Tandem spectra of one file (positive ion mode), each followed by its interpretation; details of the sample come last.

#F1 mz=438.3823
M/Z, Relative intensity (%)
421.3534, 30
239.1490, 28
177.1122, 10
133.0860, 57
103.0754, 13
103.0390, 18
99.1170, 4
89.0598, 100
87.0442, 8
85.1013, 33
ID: By mass alone: 133.0860 C6H13O3+, 103.0754 C5H11O2+, 103.0390 C4H7O3+, 89.0598 C4H9O2+, 87.0442 C4H7O2+, 85.1013 C6H13+. No confident formula. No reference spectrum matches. RT 396 s.

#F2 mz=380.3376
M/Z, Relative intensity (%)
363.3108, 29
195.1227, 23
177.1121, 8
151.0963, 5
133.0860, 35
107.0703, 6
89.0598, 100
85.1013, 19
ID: Precursor loses NH3 to 363.3108. Fragment formulas: 363.3108 C20H43O5+, 195.1227 C8H19O5+, 85.1013 C6H13+. Likely 3,6,9,12-Tetraoxatetracosan-1-ol, CCCCCCCCCCCCOCCOCCOCCOCCO or a close isomer (C20H42O5, [M+NH4]+). RT 397 s.
Possible structures for C20H42O5 [M+NH4]+ (probability): 3,6,9,12-Tetraoxatetracosan-1-ol, CCCCCCCCCCCCOCCOCCOCCOCCO (83%); 2-[2-[2-[2-(3-methylundecoxy)ethoxy]ethoxy]ethoxy]ethanol, CCCCCCCCC(C)CCOCCOCCOCCOCCO (6%); not listed (11%)

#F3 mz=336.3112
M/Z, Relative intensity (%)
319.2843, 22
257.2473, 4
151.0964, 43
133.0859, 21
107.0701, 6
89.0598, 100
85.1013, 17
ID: Precursor loses NH3 to 319.2843. Main product ions: 319.2843 C18H39O4+, 151.0964 C6H15O4+. Likely Triethylene Glycol Monododecyl Ether, CCCCCCCCCCCCOCCOCCOCCO or a close isomer (C18H38O4, [M+NH4]+). RT 398 s.
Possible structures for C18H38O4 [M+NH4]+ (probability): Triethylene Glycol Monododecyl Ether, CCCCCCCCCCCCOCCOCCOCCO (72%); 2-[2-[2-(10-methylundecoxy)ethoxy]ethoxy]ethanol, CC(C)CCCCCCCCCOCCOCCOCCO (6%); 2-[2-[2-(3-methylundecoxy)ethoxy]ethoxy]ethanol, CCCCCCCCC(C)CCOCCOCCOCCO (5%); 2-[2-[2-(9-methylundecoxy)ethoxy]ethoxy]ethanol, CCC(C)CCCCCCCCOCCOCCOCCO (4%); 2-[2-[2-(5-methylundecoxy)ethoxy]ethoxy]ethanol, CCCCCCC(C)CCCCOCCOCCOCCO (3%); not listed (10%)

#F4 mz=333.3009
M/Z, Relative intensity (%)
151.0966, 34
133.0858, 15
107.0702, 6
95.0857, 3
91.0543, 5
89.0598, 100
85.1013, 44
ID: Peaks explained: 151.0966 C6H15O4+, 85.1013 C6H13+. [M+H]+ of C19H40O4; a weak lead is 2-[2-(2-tridecoxyethoxy)ethoxy]ethanol, CCCCCCCCCCCCCOCCOCCOCCO or something close to it. RT 400 s.
Possible structures for C19H40O4 [M+H]+ (probability): 2-[2-(2-tridecoxyethoxy)ethoxy]ethanol, CCCCCCCCCCCCCOCCOCCOCCO (62%); 2-[2-[2-(11-methyldodecoxy)ethoxy]ethoxy]ethanol, CC(C)CCCCCCCCCCOCCOCCOCCO (4%); not listed (34%)

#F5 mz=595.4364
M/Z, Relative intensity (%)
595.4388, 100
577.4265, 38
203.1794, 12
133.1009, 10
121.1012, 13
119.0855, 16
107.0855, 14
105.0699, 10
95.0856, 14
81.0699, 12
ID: Precursor loses H2O to 577.4265. Ion formula probably C38H59O5+. A better scan would help confirm this. RT 404 s.

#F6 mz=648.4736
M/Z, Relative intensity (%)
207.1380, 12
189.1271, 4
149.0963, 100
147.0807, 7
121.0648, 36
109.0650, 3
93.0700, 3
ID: By mass alone: 149.0963 C10H13O+, 121.0648 C8H9O+. Candidate ion formulas, none certain: C40H62N3O4+ (score 0.20, explains 93%). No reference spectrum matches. RT 404 s.

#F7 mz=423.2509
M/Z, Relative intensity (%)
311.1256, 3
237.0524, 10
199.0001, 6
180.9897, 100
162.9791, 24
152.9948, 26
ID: Assigned ions: 237.0524 C8H14O6P+, 199.0001 C4H8O7P+, 180.9897 C4H6O6P+, 162.9791 C4H4O5P+, 152.9948 C3H6O5P+. Tentatively dibutyl 2-dibutoxyphosphorylbutanedioate, CCCCOC(=O)CC(C(=O)OCCCC)P(=O)(OCCCC)OCCCC (C20H39O7P, [M+H]+). RT 405 s.
Possible structures for C20H39O7P [M+H]+ (probability): dibutyl 2-dibutoxyphosphorylbutanedioate, CCCCOC(=O)CC(C(=O)OCCCC)P(=O)(OCCCC)OCCCC (63%); not listed (37%)

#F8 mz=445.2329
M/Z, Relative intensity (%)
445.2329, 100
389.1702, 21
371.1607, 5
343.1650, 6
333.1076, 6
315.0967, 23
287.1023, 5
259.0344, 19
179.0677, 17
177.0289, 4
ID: Precursor loses C4H8 to 389.1702. Fragment formulas: 389.1702 C16H31NaO7P+, 315.0967 C12H21NaO6P+. Tentatively dibutyl 2-dibutoxyphosphorylbutanedioate, CCCCOC(=O)CC(C(=O)OCCCC)P(=O)(OCCCC)OCCCC (C20H39O7P, [M+Na]+). Class: Organic phosphonic acids and derivatives. RT 405 s.
Possible structures for C20H39O7P [M+Na]+ (probability): dibutyl 2-dibutoxyphosphorylbutanedioate, CCCCOC(=O)CC(C(=O)OCCCC)P(=O)(OCCCC)OCCCC (53%); CC(C)COC(=O)CC(C(=O)OCC(C)C)P(=O)(OCC(C)C)OCC(C)C (in silico) (6%); not listed (41%)

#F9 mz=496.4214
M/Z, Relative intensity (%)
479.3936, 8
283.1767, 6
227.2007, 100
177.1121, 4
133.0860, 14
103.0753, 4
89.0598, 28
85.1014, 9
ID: Fragments: 227.2007 C14H27O2+, 85.1014 C6H13+. [M+NH4]+ of C26H54O7; a weak lead is 3,6,9,12,15,18-Hexaoxadotriacontan-1-ol, CCCCCCCCCCCCCCOCCOCCOCCOCCOCCOCCO or something close to it. Class: Organooxygen compounds. RT 409 s.
Possible structures for C26H54O7 [M+NH4]+ (probability): 3,6,9,12,15,18-Hexaoxadotriacontan-1-ol, CCCCCCCCCCCCCCOCCOCCOCCOCCOCCOCCO (41%); not listed (59%)

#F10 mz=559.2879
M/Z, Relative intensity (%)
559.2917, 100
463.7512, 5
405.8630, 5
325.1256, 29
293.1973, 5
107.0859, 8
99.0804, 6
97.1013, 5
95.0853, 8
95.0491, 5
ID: Candidate ion formulas, none certain: C29H44NaO9+ (score 0.58, explains 77%). If right, neutral C29H44O9, [M+Na]+. If C29H44NaO9+: fragment formulas: 325.1256 C14H22NaO7+, 107.0859 C8H11+, 99.0804 C6H11O+, 97.1013 C7H13+, 95.0853 C7H11+, 95.0491 C6H7O+. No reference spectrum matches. RT 409 s.

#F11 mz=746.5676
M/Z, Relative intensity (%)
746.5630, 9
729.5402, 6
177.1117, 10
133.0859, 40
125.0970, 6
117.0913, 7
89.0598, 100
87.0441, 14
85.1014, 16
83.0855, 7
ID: By mass alone: 133.0859 C6H13O3+, 117.0913 C6H13O2+, 89.0598 C4H9O2+, 87.0441 C4H7O2+, 85.1014 C6H13+, 83.0855 C6H11+. No confident formula. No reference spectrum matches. RT 409 s.

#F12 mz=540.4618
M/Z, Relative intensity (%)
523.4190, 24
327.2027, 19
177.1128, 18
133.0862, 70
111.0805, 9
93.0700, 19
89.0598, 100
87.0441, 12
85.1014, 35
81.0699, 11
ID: Ion formula probably C32H62NO5+. The call may need more than this one scan. RT 411 s.

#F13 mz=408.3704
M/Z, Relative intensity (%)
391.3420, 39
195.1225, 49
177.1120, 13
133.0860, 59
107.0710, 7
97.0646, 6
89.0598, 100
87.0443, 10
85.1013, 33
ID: Peaks explained: 391.3420 C22H47O5+, 195.1225 C8H19O5+, 107.0710 C4H11O3+, 97.0646 C6H9O+, 87.0443 C4H7O2+, 85.1013 C6H13+. [M+NH4]+ of C22H46O5; a weak lead is 2-[2-[2-(2-tetradecoxyethoxy)ethoxy]ethoxy]ethanol, CCCCCCCCCCCCCCOCCOCCOCCOCCO or something close to it. RT 412 s.
Possible structures for C22H46O5 [M+NH4]+ (probability): 2-[2-[2-(2-tetradecoxyethoxy)ethoxy]ethoxy]ethanol, CCCCCCCCCCCCCCOCCOCCOCCOCCO (68%); not listed (32%)

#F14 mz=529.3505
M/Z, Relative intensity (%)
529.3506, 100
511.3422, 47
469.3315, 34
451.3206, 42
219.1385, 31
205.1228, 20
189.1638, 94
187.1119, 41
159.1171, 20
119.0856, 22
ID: Ion formula probably C30H50NaO6+. A better scan would help confirm this. RT 412 s.

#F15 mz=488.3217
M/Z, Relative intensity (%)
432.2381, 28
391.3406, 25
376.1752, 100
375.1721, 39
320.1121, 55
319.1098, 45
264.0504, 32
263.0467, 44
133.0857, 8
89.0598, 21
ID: By mass alone: 133.0857 C6H13O3+, 89.0598 C4H9O2+. No confident formula. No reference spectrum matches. RT 416 s.

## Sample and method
Source given for the study: Homo sapiens
MS platform: Q Exactive
Preparation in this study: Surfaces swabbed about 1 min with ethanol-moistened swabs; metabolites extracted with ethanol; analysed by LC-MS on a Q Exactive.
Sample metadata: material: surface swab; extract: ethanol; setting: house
Title: Homechem LCMS data
Tags: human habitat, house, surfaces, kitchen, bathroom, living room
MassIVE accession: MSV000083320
